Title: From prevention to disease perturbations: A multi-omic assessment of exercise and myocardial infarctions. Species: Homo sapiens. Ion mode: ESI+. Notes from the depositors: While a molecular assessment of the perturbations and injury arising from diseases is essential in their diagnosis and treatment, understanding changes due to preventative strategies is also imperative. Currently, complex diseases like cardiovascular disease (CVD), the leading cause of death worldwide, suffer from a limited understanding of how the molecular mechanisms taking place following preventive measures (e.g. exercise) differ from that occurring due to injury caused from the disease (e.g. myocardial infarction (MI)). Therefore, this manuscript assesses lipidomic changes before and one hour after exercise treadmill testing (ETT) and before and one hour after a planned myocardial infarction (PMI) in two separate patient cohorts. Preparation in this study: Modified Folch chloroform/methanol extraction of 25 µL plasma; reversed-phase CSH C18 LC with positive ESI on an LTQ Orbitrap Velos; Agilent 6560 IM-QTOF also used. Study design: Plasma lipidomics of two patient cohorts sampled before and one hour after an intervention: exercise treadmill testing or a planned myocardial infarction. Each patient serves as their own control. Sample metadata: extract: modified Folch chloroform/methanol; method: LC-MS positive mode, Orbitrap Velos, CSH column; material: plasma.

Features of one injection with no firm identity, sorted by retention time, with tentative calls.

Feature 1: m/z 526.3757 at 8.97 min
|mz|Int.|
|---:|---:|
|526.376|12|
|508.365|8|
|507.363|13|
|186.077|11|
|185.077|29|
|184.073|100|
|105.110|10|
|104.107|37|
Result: The ion is C26H55NO7P+. Likely class: Glycerophospholipids. The selected precursor is its M+2 isotope peak. Estimated probability 0.92.

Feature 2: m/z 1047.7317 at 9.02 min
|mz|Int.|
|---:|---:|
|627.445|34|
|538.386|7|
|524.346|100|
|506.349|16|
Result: The ion is C52H109N2O14P2+. A better scan would help confirm this. Much of the strong signal is not assigned to this ion.

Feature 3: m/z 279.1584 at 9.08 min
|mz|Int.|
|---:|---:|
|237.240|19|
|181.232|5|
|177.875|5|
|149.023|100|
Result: Likely formula C16H22O4 ([M+H]+, ion C16H23O4+). Likely class: Benzene and substituted derivatives. Estimated probability 0.77.
Assigned peaks: m/z 149.023 C8H5O3+ (C8H18O lost)
Candidates for C16H22O4 [M+H]+, with the chance of each: Diisobutyl phthalate, CC(C)COC(=O)c1ccccc1C(=O)OCC(C)C 0.27; Dibutyl phthalate, CCCCOC(=O)c1ccccc1C(=O)OCCCC 0.07; Octyl hydrogen phthalate, CCCCCCCCOC(=O)c1ccccc1C(=O)O 0.06; none of these 0.60

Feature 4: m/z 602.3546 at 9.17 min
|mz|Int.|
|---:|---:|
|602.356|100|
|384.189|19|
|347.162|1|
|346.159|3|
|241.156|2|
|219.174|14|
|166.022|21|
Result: Likely Cn1c(=O)n(Cc2cc(C(C)(C)C)c(O)c(C(C)(C)C)c2)c(=O)n(Cc2cc(C(C)(C)C)c(O)c(C(C)(C)C)c2)c1=O (C34H49N3O5, [M+Na]+). Likely class: Benzene and substituted derivatives. Estimated probability 0.77.
Assigned peaks: m/z 602.356 precursor; m/z 384.189 C19H27N3NaO4+; m/z 241.156 C15H22NaO+; m/z 219.174 C15H23O+; m/z 166.022 C4H5N3NaO3+
Candidates for C34H49N3O5 [M+Na]+, with the chance of each: Cn1c(=O)n(Cc2cc(C(C)(C)C)c(O)c(C(C)(C)C)c2)c(=O)n(Cc2cc(C(C)(C)C)c(O)c(C(C)(C)C)c2)c1=O 0.77; none of these 0.23

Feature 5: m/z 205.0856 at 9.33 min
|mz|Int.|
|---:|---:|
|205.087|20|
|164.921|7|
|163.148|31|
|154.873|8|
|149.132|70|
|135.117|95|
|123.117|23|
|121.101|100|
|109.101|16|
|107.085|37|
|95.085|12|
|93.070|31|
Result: The ion is C12H13O3+.

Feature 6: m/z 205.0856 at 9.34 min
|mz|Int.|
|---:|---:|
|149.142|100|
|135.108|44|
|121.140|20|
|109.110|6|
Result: Tentative composition C12H13O3+. Much of the strong signal is not assigned to this ion.

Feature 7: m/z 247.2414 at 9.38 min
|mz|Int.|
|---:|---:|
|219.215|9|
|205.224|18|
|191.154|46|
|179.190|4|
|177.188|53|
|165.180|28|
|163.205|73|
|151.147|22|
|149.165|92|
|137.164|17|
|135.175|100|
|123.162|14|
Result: Tentative composition C18H31+. A better scan would help confirm this. Much of the strong signal is not assigned to this ion.

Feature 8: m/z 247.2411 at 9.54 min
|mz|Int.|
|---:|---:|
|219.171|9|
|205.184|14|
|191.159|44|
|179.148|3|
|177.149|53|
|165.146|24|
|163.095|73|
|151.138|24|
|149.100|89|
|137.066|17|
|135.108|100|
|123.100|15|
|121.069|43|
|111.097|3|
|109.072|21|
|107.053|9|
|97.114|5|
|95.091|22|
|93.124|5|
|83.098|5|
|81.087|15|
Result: Tentative composition C18H31+. A better scan would help confirm this. Much of the strong signal is not assigned to this ion.

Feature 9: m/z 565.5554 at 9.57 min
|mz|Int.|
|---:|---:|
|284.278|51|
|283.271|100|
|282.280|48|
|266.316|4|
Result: Tentative composition C36H71N2O2+. The selected precursor is its M+2 isotope peak.

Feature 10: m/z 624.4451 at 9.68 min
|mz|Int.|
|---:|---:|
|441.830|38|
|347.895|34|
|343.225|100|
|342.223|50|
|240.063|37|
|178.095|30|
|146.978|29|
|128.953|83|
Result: Tentative composition C35H62NO8+. A better scan would help confirm this.

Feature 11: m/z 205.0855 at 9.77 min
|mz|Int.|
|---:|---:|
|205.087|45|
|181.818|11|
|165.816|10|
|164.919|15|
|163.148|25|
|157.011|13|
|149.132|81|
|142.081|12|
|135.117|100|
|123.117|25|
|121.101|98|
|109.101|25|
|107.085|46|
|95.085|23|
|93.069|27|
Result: The ion is C12H13O3+.

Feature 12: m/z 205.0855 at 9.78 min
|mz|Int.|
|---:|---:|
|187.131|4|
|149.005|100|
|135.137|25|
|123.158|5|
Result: The ion is C12H13O3+. A better scan would help confirm this. Much of the strong signal is not assigned to this ion.

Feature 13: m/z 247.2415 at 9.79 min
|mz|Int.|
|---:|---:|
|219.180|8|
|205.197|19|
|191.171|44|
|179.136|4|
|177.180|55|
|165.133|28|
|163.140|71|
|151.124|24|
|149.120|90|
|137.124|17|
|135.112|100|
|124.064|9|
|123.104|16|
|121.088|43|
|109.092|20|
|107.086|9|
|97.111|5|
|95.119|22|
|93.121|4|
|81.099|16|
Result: The ion is C18H31+. A better scan would help confirm this. Much of the strong signal is not assigned to this ion.

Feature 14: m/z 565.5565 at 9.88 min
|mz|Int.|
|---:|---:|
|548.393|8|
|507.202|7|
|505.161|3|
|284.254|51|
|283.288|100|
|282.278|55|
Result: Tentative composition C36H71N2O2+. The selected precursor is its M+2 isotope peak. Estimated probability 0.61.

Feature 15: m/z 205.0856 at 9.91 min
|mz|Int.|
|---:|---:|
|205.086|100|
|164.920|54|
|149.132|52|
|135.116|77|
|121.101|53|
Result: The ion is C12H13O3+. A better scan would help confirm this.

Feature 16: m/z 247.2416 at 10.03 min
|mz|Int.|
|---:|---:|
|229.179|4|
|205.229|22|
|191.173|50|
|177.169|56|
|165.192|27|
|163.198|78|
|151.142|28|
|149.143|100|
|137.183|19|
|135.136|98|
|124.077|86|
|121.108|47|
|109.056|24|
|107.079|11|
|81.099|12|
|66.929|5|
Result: Tentative composition C18H31+. A better scan would help confirm this. Much of the strong signal is not assigned to this ion.

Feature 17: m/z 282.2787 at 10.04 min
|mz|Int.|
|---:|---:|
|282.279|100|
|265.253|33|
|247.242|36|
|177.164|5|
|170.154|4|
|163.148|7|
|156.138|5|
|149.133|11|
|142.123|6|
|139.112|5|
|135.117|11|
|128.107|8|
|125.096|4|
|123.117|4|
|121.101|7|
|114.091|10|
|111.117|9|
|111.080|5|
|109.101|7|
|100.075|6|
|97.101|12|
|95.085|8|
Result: Tentatively the lipid FA 18:1 amide (C18H35NO, [M+H]+). Estimated probability 0.61.
Assigned peaks: m/z 282.279 precursor; m/z 265.253 C18H33O+ (NH3 lost); m/z 247.242 C18H31+ (H2O + NH3 lost); m/z 170.154 C10H20NO+ (C8H16 lost); m/z 156.138 C9H18NO+ (C9H18 lost); m/z 149.133 C11H17+ (C7H19NO lost); m/z 142.123 C8H16NO+ (C10H20 lost); m/z 139.112 C9H15O+ (C9H21N lost); m/z 135.117 C10H15+ (C8H21NO lost); m/z 128.107 C7H14NO+ (C11H22 lost); m/z 125.096 C8H13O+ (C10H23N lost); m/z 123.117 C9H15+ (C9H21NO lost); m/z 121.101 C9H13+ (C9H23NO lost); m/z 114.091 C6H12NO+ (C12H24 lost); m/z 111.117 C8H15+ (C10H21NO lost); m/z 111.080 C7H11O+ (C11H25N lost); m/z 109.101 C8H13+ (C10H23NO lost); m/z 100.075 C5H10NO+ (C13H26 lost); m/z 97.101 C7H13+ (C11H23NO lost); m/z 95.085 C7H11+ (C11H25NO lost)

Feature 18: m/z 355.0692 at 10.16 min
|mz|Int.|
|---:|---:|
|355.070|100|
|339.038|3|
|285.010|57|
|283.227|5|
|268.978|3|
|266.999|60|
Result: Reads as siloxane background ion. Estimated probability 0.95.

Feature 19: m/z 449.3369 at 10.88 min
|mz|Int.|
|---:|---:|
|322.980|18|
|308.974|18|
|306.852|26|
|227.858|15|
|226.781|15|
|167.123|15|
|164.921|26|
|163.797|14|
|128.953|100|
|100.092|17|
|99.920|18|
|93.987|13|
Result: Tentative composition C26H45N2O4+. A better scan would help confirm this.

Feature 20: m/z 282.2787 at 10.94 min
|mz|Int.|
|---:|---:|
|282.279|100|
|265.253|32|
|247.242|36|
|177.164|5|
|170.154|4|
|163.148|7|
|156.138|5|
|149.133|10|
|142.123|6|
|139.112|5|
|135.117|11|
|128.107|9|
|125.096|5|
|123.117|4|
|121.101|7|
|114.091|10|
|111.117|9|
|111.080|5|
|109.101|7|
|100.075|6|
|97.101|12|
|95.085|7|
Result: Tentatively the lipid FA 18:1 amide (C18H35NO, [M+H]+). Estimated probability 0.61.
Assigned peaks: m/z 282.279 precursor; m/z 265.253 C18H33O+ (NH3 lost); m/z 247.242 C18H31+ (H2O + NH3 lost); m/z 170.154 C10H20NO+ (C8H16 lost); m/z 156.138 C9H18NO+ (C9H18 lost); m/z 149.133 C11H17+ (C7H19NO lost); m/z 142.123 C8H16NO+ (C10H20 lost); m/z 139.112 C9H15O+ (C9H21N lost); m/z 135.117 C10H15+ (C8H21NO lost); m/z 128.107 C7H14NO+ (C11H22 lost); m/z 125.096 C8H13O+ (C10H23N lost); m/z 123.117 C9H15+ (C9H21NO lost); m/z 121.101 C9H13+ (C9H23NO lost); m/z 114.091 C6H12NO+ (C12H24 lost); m/z 111.117 C8H15+ (C10H21NO lost); m/z 111.080 C7H11O+ (C11H25N lost); m/z 109.101 C8H13+ (C10H23NO lost); m/z 100.075 C5H10NO+ (C13H26 lost); m/z 97.101 C7H13+ (C11H23NO lost); m/z 95.085 C7H11+ (C11H25NO lost)

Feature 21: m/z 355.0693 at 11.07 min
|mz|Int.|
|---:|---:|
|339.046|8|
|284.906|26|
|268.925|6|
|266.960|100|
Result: Reads as inorganic or metal-containing ion. Estimated probability 0.65.

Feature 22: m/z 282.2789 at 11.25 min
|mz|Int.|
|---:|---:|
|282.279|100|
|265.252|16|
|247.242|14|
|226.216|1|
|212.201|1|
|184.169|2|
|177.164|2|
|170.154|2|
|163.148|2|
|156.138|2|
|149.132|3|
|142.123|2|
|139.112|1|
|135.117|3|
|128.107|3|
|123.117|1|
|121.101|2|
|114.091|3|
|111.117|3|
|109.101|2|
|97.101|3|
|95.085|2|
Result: Tentatively the lipid FA 18:1 amide (C18H35NO, [M+H]+). Estimated probability 0.54.
Assigned peaks: m/z 282.279 precursor; m/z 265.252 C18H33O+ (NH3 lost); m/z 247.242 C18H31+ (H2O + NH3 lost); m/z 226.216 C14H28NO+ (C4H8 lost); m/z 212.201 C13H26NO+ (C5H10 lost); m/z 184.169 C11H22NO+ (C7H14 lost); m/z 170.154 C10H20NO+ (C8H16 lost); m/z 156.138 C9H18NO+ (C9H18 lost); m/z 149.132 C11H17+ (C7H19NO lost); m/z 142.123 C8H16NO+ (C10H20 lost); m/z 139.112 C9H15O+ (C9H21N lost); m/z 135.117 C10H15+ (C8H21NO lost); m/z 128.107 C7H14NO+ (C11H22 lost); m/z 123.117 C9H15+ (C9H21NO lost); m/z 121.101 C9H13+ (C9H23NO lost); m/z 114.091 C6H12NO+ (C12H24 lost); m/z 111.117 C8H15+ (C10H21NO lost); m/z 109.101 C8H13+ (C10H23NO lost); m/z 97.101 C7H13+ (C11H23NO lost); m/z 95.085 C7H11+ (C11H25NO lost)
